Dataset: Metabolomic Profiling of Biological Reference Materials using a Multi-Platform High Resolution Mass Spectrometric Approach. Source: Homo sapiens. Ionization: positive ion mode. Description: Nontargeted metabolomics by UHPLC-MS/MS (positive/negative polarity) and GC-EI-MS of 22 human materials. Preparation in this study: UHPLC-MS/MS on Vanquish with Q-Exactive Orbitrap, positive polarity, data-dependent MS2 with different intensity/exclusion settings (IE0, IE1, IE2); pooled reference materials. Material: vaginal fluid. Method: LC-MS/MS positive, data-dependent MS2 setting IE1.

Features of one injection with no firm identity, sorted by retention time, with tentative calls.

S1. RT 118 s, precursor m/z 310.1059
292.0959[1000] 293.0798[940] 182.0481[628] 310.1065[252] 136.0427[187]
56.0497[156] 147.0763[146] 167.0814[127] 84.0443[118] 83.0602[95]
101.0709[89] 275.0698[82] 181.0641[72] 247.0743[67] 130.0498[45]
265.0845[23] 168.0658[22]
Mass differences fit NH3 to 293.0798, H2O to 292.0959. Tentative formulas, best first: C10H20N3O6S+ (98% of fragment height); C13H17ClN5O2+ (82% of fragment height). Top candidate: [M+H]+ of C10H19N3O6S. Assuming C10H20N3O6S+: main product ions: 293.0798 C10H17N2O6S+, 292.0959 C10H18N3O5S+, 275.0698 C10H15N2O5S+, 247.0743 C9H15N2O4S+, 182.0481 C5H12NO4S+, 181.0641 C5H13N2O3S+, 167.0814 C8H11N2O2+, 147.0763 C5H11N2O3+, 136.0427 C4H10NO2S+, 130.0498 C5H8NO3+, 101.0709 C4H9N2O+, 84.0443 C4H6NO+, 83.0602 C4H7N2+, 56.0497 C3H6N+. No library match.

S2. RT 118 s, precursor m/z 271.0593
253.0484[1000](C7H13N2O6S+) 120.0655[865](C4H10NO3+) 180.0324[633](C5H10NO4S+) 130.0498[472](C5H8NO3+) 124.0061[455](C2H6NO3S+)
225.0542[424](C6H13N2O5S+) 102.0551[396](C4H8NO2+) 110.0714[292] 207.0437[291](C6H11N2O4S+) 156.0767[259]
118.0320[245](C4H8NOS+) 74.0600[183](C3H8NO+) 229.0558[167] 56.0498[129](C3H6N+) 223.0829[122]
144.9610[119] 127.0391[109](C6H7O3+) 271.0614[96](precursor) 99.0916[87](C5H11N2+) 198.8951[87]
85.0284[81](C4H5O2+) 97.0289[78](C5H5O2+)
Best ion formula, uncertain: C7H15N2O7S+.

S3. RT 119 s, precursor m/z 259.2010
116.1069[1000](C6H14NO+) 144.1019[439](C7H14NO2+) 84.0443[144](C4H6NO+) 130.0498[69](C5H8NO3+) 116.0821[67]
148.0603[52] 241.0815[48] 72.0808[24]
Best ion formula, uncertain: C13H27N2O3+. Class: Carboxylic acids and derivatives.

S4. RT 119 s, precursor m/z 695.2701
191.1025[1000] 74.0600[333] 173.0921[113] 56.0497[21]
Tentative formulas, best first: C25H47N2O20+ (100% of fragment height). Assuming C25H47N2O20+: fragment formulas: 191.1025 C7H15N2O4+, 173.0921 C7H13N2O3+, 74.0600 C3H8NO+. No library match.

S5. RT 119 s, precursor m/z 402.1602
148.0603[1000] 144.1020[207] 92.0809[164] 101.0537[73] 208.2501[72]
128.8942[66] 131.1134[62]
Small ions: 148.0603 C5H10NO4+, 144.1020 C7H14NO2+. Tentative formulas, best first: C14H28NO12+ (50% of fragment height). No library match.

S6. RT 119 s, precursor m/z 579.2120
93.0547[1000](C3H9O3+) 145.0496[619](C6H9O4+) 85.0284[381](C4H5O2+) 163.0600[210](C6H11O5+) 127.0393[204](C6H7O3+)
75.0441[188](C3H7O2+) 57.0337[162](C3H5O+) 255.1075[72](C9H19O8+) 97.0286[72](C5H5O2+) 91.0391[61](C3H7O3+)
223.1850[39] 556.7781[38] 74.0601[38] 272.1243[35] 163.0484[34]
319.0051[34] 414.0763[34] 314.9208[34] 359.2345[33] 126.8300[31]
400.1468[30]
Ion C21H39O18+, likely [M+H]+ of C21H38O18; structure open. Class: Glycerolipids.

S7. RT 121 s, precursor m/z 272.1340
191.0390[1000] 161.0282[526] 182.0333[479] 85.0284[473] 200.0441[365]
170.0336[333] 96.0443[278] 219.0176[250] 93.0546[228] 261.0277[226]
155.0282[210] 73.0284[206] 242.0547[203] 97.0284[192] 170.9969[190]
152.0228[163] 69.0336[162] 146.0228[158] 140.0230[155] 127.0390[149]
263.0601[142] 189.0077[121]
Best ion formula, uncertain: C9H22NO8+. This ion alone may not settle the call. Much of the strong signal is not assigned to this ion.

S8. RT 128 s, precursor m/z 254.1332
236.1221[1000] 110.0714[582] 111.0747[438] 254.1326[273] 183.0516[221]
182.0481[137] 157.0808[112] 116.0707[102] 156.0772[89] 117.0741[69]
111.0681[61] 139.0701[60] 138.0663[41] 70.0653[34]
Best ion formula, uncertain: C11H17N4O3+. What was isolated is the M+1 isotope of that ion.

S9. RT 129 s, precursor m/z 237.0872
191.0817[1000](C10H11N2O2+) 237.0873[583](precursor) 219.1054[400] 219.0768[189](C11H11N2O3+) 174.0548[183](C10H8NO2+)
146.0598[170](C9H8NO+) 183.0842[116] 173.0705[102](C10H9N2O+) 220.0617[88] 157.0972[87]
201.0950[75] 148.0393[75](C8H6NO2+) 173.0924[70] 84.0809[55](C5H10N+)
Best ion formula, uncertain: C11H13N2O4+.
Possible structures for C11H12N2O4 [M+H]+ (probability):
  O=C(O)C1CC2(O)c3cccc(O)c3NC2N1: 0.34
  not listed: 0.66

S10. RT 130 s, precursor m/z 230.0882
230.0883[1000](precursor) 187.0827[515](C6H11N4O3+) 113.0458[388] 114.0299[369](C3H4N3O2+) 156.0516[338]
170.0447[306] 103.0391[152](C4H7O3+) 188.0663[82](C6H10N3O4+) 145.0609[71](C5H9N2O3+) 85.0509[71]
114.0662[57](C4H8N3O+) 57.0339[51](C3H5O+) 60.0558[47] 213.0623[34](C7H9N4O4+) 139.0258[26](C4H3N4O2+)
124.0391[23] 144.0286[22](C5H6NO4+) 167.0814[18] 138.0545[17] 82.0472[16]
51.9206[15] 57.9971[15]
Ion C7H12N5O4+, likely [M+H]+ of C7H11N5O4; structure open.

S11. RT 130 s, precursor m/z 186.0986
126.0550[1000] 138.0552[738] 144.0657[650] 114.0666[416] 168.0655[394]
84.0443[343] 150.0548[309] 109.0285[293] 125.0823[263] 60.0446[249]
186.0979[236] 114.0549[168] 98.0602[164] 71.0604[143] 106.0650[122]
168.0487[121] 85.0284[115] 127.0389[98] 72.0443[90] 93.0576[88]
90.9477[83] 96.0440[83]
Small ions: 144.0657 C6H10NO3+, 127.0389 C6H7O3+, 126.0550 C6H8NO2+, 125.0823 C5H9N4+, 114.0549 C5H8NO2+, 106.0650 C7H8N+, 71.0604 C3H7N2+. Formula: undetermined. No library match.

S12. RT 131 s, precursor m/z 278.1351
175.1079[1000](C7H15N2O3+) 70.0652[941](C4H8N+) 203.1027[822](C8H15N2O4+) 177.0869[574](C6H13N2O4+) 216.0977[520](C8H14N3O4+)
130.0863[519](C6H12NO2+) 74.0600[426](C3H8NO+) 157.0971[369](C7H13N2O2+) 84.0443[243](C4H6NO+) 159.0766[236](C6H11N2O3+)
116.0706[234](C5H10NO2+) 261.1276[200] 260.1242[178](C10H18N3O5+) 242.0851[133] 114.0551[109](C5H8NO2+)
260.0958[104] 185.0923[86](C8H13N2O3+) 187.0707[82](C7H11N2O4+) 85.0478[66] 196.0798[61]
112.0755[58](C6H10NO+) 130.0493[57](C5H8NO3+)
Best ion formula, uncertain: C10H20N3O6+. Class: Carboxylic acids and derivatives.
Possible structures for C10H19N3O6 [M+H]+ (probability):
  Thr-Thr-Gly, CC(O)C(N)C(=O)NC(C(=O)NCC(=O)O)C(C)O: 0.31
  Gly-Thr-Thr, CC(O)C(NC(=O)C(NC(=O)CN)C(C)O)C(=O)O: 0.05
  not listed: 0.64

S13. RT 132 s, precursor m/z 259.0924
84.0444[1000](C4H6NO+) 130.0499[467](C5H8NO3+) 148.0604[311](C5H10NO4+) 241.0818[302](C10H13N2O5+) 259.0925[121](precursor)
195.0765[96](C9H11N2O3+) 213.0864[68](C9H13N2O4+) 102.0550[64](C4H8NO2+) 167.0816[55](C8H11N2O2+) 223.0714[33]
92.0801[22] 129.0658[22]
[M+H-H2O]+ of C10H16N2O7; a weak lead is Glu-glu, NC(CCC(=O)O)C(=O)NC(CCC(=O)O)C(=O)O or something close to it. Class: Carboxylic acids and derivatives.
Possible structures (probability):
  Glu-glu, NC(CCC(=O)O)C(=O)NC(CCC(=O)O)C(=O)O as [M+H-H2O]+: 0.54
  PyroGlu-Glu, O=C(O)CCC(NC(=O)C1CCC(=O)N1)C(=O)O as [M+H]+: 0.17
  .gamma.-Glutamyl-L-glutamic Acid, NC(CCC(=O)NC(CCC(=O)O)C(=O)O)C(=O)O as [M+H-H2O]+: 0.08
  not listed: 0.21

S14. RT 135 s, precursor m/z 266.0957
266.0956[1000](precursor) 95.0603[436](C5H7N2+) 172.0428[291](C7H10NO2S+) 248.1127[131] 222.1063[57](C11H16N3S+)
230.1028[42] 86.0711[27](C3H8N3+) 116.0707[13] 174.0242[12] 166.9725[12]
Best ion formula, uncertain: C12H16N3O2S+.

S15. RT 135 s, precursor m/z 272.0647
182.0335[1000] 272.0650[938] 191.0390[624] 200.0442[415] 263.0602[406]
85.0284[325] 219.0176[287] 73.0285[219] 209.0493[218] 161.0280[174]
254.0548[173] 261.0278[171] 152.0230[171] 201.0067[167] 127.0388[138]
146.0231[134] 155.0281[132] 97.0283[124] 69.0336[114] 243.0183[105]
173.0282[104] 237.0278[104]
Mass differences fit H2O to 254.0548, H2O + NH3 to 237.0278. Small ions: 127.0388 C6H7O3+, 97.0283 C5H5O2+, 85.0284 C4H5O2+, 73.0285 C3H5O2+, 69.0336 C4H5O+. Formula: undetermined. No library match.

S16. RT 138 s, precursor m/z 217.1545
70.0652[1000](C4H8N+) 217.1539[285](precursor)
Ion C10H21N2O3+, likely [M+H]+ of C10H20N2O3; structure open. Class: Carboxylic acids and derivatives.

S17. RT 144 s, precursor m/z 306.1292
148.0604[1000](C5H10NO4+) 131.0815[567](C5H11N2O2+) 159.0764[547](C6H11N2O3+) 288.1183[298](C11H18N3O6+) 113.0709[252](C5H9N2O+)
74.0601[210](C3H8NO+) 130.0498[182](C5H8NO3+) 141.0657[159](C6H9N2O2+) 86.0600[149](C4H8NO+) 102.0549[117](C4H8NO2+)
249.1075[112](C9H17N2O6+) 231.0969[80](C9H15N2O5+) 84.0444[73](C4H6NO+) 177.0864[67](C6H13N2O4+) 60.0447[56](C2H6NO+)
69.0449[55](C3H5N2+) 270.1082[53](C11H16N3O5+) 217.1004[50] 105.0659[44](C3H9N2O2+) 174.0757[37]
145.0973[36] 306.1294[35](precursor)
[M+H]+ of C11H19N3O7; a weak lead is Gly-Thr-Glu, CC(O)C(NC(=O)CN)C(=O)NC(CCC(=O)O)C(=O)O or something close to it.
Possible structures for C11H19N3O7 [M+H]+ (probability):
  Gly-Thr-Glu, CC(O)C(NC(=O)CN)C(=O)NC(CCC(=O)O)C(=O)O: 0.35
  not listed: 0.65

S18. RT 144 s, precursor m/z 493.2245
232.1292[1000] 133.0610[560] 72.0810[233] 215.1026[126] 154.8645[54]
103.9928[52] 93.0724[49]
Small ions: 72.0810 C4H10N+. Formula: undetermined. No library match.

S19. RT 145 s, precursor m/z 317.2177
147.1129[1000](C6H15N2O2+) 317.2186[753](precursor) 143.1179[627](C7H15N2O+) 130.0863[355](C6H12NO2+) 129.1022[197](C6H13N2O+)
171.1124[163](C8H15N2O2+) 72.0809[150](C4H10N+) 84.0809[116](C5H10N+) 246.1806[110](C11H24N3O3+) 155.0702[49](C8H11O3+)
265.8024[29] 91.0572[24] 53.9907[21]
[M+H]+ of C14H28N4O4; a weak lead is alanylvalyllysine, CC(N)C(=O)NC(C(=O)NC(CCCCN)C(=O)O)C(C)C or something close to it. Class: Polypeptides.
Possible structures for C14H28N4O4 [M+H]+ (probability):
  alanylvalyllysine, CC(N)C(=O)NC(C(=O)NC(CCCCN)C(=O)O)C(C)C: 0.19
  not listed: 0.81

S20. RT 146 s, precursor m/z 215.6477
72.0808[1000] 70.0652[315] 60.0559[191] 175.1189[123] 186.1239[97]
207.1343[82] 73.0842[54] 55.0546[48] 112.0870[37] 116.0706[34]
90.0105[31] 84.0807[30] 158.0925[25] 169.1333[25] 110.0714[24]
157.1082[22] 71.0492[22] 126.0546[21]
Formula: undetermined. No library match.

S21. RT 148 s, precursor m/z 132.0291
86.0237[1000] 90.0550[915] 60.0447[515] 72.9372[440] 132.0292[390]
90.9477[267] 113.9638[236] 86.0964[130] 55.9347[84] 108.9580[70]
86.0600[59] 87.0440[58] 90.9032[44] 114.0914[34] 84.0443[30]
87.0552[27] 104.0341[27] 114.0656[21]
The ion is C4H6NO4+.

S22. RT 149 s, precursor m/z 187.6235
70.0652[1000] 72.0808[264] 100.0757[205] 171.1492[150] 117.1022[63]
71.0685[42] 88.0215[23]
Formula: undetermined. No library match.
